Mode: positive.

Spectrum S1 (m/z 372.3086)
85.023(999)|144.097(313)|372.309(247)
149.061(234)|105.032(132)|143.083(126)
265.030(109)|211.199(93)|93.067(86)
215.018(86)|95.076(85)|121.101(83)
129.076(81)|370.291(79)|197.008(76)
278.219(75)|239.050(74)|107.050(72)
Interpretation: Ion formula probably C21H42NO4+. Much of the strong signal is not assigned to this ion. Observed at 393 s.

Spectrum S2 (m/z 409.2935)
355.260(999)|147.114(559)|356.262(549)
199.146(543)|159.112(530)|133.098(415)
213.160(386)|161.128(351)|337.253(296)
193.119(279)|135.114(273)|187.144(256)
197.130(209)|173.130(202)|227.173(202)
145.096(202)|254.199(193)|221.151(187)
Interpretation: Likely formula C24H40O5 ([M+H]+, ion C24H41O5+). Much of the strong signal is not assigned to this ion. Observed at 322 s.

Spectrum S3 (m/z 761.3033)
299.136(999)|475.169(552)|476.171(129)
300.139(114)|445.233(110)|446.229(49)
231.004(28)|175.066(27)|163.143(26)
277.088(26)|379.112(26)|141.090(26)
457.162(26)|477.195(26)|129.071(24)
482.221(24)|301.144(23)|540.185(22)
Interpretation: [M+H]+ of C39H44N4O12; a weak lead is Bilirubin glucuronide, C=CC1=C(C)C(=Cc2[nH]c(Cc3[nH]c(C=C4NC(=O)C(C)=C4C=C)c(C)c3CCC(=O)O)c(CCC(=O)OC3OC(C(=O)O)C(O)C(O)C3O)c2C)NC1=O or something close to it. Observed at 353 s.
Peak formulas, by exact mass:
- 475.169 C23H27N2O9+
- 445.233 C24H33N2O6+
- 299.136 C14H21NO6+•
Ranked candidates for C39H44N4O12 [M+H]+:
- 0.23 Bilirubin glucuronide, C=CC1=C(C)C(=Cc2[nH]c(Cc3[nH]c(C=C4NC(=O)C(C)=C4C=C)c(C)c3CCC(=O)O)c(CCC(=O)OC3OC(C(=O)O)C(O)C(O)C3O)c2C)NC1=O
- 0.21 mono(glucosyluronic acid)bilirubin, C=CC1=C(C)C(=Cc2[nH]c(Cc3[nH]c(C=C4NC(=O)C(C)=C4C=C)c(C)c3CCC(=O)OC3OC(C(=O)O)C(O)C(O)C3O)c(CCC(=O)O)c2C)NC1=O
- 0.03 C=CC1=C(C)C(=Cc2[nH]c(Cc3[nH]c(C=C4NC(=O)C(C)=C4C=C)c(C)c3CCC(=O)O)c(CCC(=O)OC3C(O)C(O)OC(C(=O)O)C3O)c2C)NC1=O
- 0.03 C=CC1=C(C)C(=Cc2[nH]c(Cc3[nH]c(C=C4NC(=O)C(C)=C4C=C)c(C)c3CCC(=O)O)c(CCC(=O)OC3C(O)OC(C(=O)O)C(O)C3O)c2C)NC1=O
- 0.50 something else

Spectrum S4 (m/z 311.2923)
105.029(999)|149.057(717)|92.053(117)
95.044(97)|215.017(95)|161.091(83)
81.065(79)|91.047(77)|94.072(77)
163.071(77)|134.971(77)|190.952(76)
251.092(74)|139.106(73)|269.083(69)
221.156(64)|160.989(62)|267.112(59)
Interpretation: Unknown. Observed at 361 s.

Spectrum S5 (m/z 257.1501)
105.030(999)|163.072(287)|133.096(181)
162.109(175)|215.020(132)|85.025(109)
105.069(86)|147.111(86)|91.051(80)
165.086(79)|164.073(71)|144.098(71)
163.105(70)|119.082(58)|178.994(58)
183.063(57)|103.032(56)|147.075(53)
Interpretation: By mass alone: 147.075 C5H11N2O3+, 105.069 C8H9+. Observed at 297 s.

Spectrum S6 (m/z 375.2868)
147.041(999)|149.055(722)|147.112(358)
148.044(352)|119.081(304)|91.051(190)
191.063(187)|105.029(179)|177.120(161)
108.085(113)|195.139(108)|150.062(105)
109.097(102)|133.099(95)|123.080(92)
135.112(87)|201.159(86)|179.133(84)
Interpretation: By mass alone: 147.112 C6H15N2O2+, 135.112 C5H15N2O2+, 119.081 C4H11N2O2+. Observed at 354 s.

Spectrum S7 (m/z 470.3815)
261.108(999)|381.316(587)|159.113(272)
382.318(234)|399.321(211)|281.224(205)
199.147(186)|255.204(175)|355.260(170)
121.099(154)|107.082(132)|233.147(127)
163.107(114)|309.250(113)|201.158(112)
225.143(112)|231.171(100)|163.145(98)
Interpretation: By mass alone: 163.107 C6H15N2O3+, 159.113 C7H15N2O2+. Observed at 333 s.

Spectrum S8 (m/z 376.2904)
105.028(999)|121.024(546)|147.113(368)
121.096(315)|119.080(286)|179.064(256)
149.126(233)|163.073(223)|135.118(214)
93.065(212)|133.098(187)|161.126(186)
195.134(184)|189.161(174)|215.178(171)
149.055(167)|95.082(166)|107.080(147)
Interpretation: Ion formula probably C24H39O3+. The selected precursor is its M+1 isotope peak. Observed at 374 s.

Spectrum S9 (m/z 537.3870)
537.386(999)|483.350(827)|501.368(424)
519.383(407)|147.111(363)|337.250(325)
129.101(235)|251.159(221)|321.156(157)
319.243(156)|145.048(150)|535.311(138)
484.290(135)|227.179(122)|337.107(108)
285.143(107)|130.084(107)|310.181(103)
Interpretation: Likely formula C30H52N2O6 ([M+H]+, ion C30H53N2O6+). Observed at 277 s.

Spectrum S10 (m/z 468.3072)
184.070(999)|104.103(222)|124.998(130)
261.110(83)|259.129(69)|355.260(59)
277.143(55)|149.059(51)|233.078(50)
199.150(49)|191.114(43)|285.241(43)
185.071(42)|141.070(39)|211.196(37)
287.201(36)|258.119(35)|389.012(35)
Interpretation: The ion is C22H47NO7P+. Observed at 366 s.

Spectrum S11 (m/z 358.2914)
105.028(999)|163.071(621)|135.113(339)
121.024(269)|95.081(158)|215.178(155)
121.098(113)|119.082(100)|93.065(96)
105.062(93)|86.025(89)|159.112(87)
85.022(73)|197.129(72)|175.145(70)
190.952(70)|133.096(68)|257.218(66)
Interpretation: By mass alone: 133.096 C5H13N2O2+. Observed at 368 s.

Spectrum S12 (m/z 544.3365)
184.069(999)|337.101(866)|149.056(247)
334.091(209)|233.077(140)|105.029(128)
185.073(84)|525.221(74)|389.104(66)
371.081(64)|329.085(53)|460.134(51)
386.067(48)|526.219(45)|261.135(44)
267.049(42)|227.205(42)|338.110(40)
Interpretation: Ion formula probably C28H51NO7P+. Much of the strong signal is not assigned to this ion. Observed at 387 s.

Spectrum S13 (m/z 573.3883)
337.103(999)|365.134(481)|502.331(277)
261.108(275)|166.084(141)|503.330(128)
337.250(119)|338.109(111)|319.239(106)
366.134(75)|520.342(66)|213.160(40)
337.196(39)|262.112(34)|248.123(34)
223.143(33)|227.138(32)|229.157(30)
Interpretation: Ion formula probably C33H53N2O6+. Much of the strong signal is not assigned to this ion. Observed at 349 s.

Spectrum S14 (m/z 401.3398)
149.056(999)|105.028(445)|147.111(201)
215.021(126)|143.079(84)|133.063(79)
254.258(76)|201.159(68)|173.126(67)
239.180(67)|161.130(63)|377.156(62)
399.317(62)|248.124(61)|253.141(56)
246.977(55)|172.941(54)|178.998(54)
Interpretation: Ion formula probably C27H45O2+. Much of the strong signal is not assigned to this ion. Observed at 377 s.

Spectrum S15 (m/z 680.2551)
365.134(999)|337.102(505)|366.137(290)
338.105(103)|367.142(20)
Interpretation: Formula candidates: C36H39N3NaO9+ 0.14. Observed at 306 s.

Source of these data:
Species: Homo sapiens
MS platform: maXis
Study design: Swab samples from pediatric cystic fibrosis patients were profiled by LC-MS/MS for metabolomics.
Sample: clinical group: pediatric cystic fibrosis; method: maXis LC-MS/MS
Data set: Pediatric CF samples
